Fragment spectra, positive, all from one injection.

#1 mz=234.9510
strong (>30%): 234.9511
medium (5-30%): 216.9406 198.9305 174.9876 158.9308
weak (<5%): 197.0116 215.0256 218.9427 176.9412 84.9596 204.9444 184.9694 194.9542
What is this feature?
Likely inorganic or metal-containing ion. Estimated probability 0.80. RT 0.1 min.

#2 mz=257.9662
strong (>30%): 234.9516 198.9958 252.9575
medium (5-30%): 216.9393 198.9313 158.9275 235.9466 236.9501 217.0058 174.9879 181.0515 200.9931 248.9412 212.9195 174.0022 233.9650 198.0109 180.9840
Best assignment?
Likely inorganic or metal-containing ion. Estimated probability 0.80. RT 0.1 min.

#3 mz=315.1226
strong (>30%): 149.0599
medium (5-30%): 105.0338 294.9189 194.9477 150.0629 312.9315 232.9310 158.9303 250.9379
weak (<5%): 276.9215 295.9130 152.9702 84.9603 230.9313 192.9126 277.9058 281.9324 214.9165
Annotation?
[M+H]+ of C18H18O5; best candidate, uncertain: Diethylene glycol dibenzoate, O=C(OCCOCCOC(=O)c1ccccc1)c1ccccc1. A better scan would help confirm this. Estimated probability 0.61. RT 0.1 min.
Possible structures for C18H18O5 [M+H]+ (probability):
Diethylene glycol dibenzoate, O=C(OCCOCCOC(=O)c1ccccc1)c1ccccc1 61%
other 39%

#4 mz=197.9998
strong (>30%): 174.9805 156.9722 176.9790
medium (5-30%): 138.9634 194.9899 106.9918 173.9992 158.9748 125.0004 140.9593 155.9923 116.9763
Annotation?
Likely inorganic or metal-containing ion. Estimated probability 0.80. RT 0.1 min.

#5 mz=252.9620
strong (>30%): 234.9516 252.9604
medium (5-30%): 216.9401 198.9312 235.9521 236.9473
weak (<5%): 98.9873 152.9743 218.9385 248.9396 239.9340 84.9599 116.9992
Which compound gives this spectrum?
Likely inorganic or metal-containing ion. Estimated probability 0.80. RT 0.1 min.

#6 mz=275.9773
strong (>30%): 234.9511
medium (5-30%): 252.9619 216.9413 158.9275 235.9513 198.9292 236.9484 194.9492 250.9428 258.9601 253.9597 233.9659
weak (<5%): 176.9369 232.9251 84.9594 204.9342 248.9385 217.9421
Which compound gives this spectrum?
Likely inorganic or metal-containing ion. Estimated probability 0.80. RT 0.2 min.

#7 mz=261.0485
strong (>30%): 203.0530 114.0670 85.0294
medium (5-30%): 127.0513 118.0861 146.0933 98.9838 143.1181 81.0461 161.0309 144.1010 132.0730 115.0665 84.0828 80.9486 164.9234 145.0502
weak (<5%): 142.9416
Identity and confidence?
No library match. Formula: undetermined. Fragments with one fitting formula: 85.0294 C4H5O2+, 81.0461 C4H5N2+. RT 0.3 min.

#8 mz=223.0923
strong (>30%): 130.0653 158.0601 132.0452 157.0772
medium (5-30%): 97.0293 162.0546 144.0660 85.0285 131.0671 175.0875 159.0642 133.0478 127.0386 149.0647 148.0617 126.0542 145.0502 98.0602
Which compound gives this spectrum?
Ion formula C7H15N2O6+; adduct and structure open. A better scan would help confirm this. Some main peaks are unassigned, so the spectrum may be mixed. RT 0.4 min.

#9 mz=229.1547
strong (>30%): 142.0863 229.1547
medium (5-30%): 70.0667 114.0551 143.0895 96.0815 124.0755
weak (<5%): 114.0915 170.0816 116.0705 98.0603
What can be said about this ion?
Assigned ions: 142.0863 C7H12NO2+, 114.0551 C5H8NO2+. [M]+ of C11H21N2O3; best candidate, uncertain: Tmap, CC(C(=O)N1CCCC1C(=O)[O-])[N+](C)(C)C. Estimated probability 0.69. RT 0.4 min.
Possible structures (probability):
Tmap, CC(C(=O)N1CCCC1C(=O)[O-])[N+](C)(C)C as [M]+ 69%
C[N+](C)(C)CCC(=O)N1CCCC1C(=O)O as [M]+ (in silico) 3%
other 28%

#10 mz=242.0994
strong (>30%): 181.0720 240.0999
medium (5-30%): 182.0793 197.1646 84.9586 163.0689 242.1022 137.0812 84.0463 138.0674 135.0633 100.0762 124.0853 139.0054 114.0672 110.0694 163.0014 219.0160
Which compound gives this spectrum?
[M+Na]+ of C9H17NO5; best candidate, uncertain: pantothenic acid, CC(C)(CO)C(O)C(=O)NCCC(=O)O. Another ion of the same compound would help confirm this. Estimated probability 0.52. RT 0.6 min.

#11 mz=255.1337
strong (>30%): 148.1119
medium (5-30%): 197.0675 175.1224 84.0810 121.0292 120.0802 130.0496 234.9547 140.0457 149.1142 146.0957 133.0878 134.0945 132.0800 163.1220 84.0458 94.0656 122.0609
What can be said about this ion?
Likely formula C12H18N2O4 ([M+H]+, ion C12H19N2O4+). Estimated probability 0.86. RT 0.7 min.
Possible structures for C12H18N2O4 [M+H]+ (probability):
pyrraline, NC(CCCCn1c(C=O)ccc1CO)C(=O)O 30%
other 70%

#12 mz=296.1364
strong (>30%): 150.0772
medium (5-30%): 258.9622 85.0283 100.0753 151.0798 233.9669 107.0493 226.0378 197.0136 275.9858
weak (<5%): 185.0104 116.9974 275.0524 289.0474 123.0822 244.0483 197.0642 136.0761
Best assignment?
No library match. Formula: undetermined. Precursor loses C6H10O4 to 150.0772. Fragments with one fitting formula: 85.0283 C4H5O2+. RT 0.8 min.

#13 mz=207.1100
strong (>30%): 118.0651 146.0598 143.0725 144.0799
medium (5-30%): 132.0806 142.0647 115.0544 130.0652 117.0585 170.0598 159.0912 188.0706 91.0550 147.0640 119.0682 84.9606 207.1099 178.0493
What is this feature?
Ion formula C9H16N2NaO2+; adduct and structure open. Another ion of the same compound would help confirm this. Some main peaks are unassigned, so the spectrum may be mixed. RT 0.8 min.

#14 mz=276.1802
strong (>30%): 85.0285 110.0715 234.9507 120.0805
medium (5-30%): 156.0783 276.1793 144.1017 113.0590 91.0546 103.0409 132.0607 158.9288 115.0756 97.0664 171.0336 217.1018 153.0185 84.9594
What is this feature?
Peaks explained: 120.0805 C8H10N+, 85.0285 C4H5O2+. Likely the lipid CAR 6:0;O (C13H25NO5, [M+H]+). Estimated probability 0.71. RT 0.8 min.

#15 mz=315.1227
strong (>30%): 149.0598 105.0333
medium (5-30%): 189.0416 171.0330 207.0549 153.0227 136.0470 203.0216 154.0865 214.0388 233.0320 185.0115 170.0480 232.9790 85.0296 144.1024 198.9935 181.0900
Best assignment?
Likely formula C18H18O5 ([M+H]+, ion C18H19O5+). A better scan would help confirm this. Estimated probability 0.71. RT 0.8 min.
Possible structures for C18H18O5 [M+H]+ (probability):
Diethylene glycol dibenzoate, O=C(OCCOCCOC(=O)c1ccccc1)c1ccccc1 32%
other 68%

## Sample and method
Species: Homo sapiens
Mass spectrometer: impact
Sample: material: Urine; clinical group: non-type 1 diabetes; method: C18 RP-UHPLC, positive mode, Bruker Maxis Impact
Title: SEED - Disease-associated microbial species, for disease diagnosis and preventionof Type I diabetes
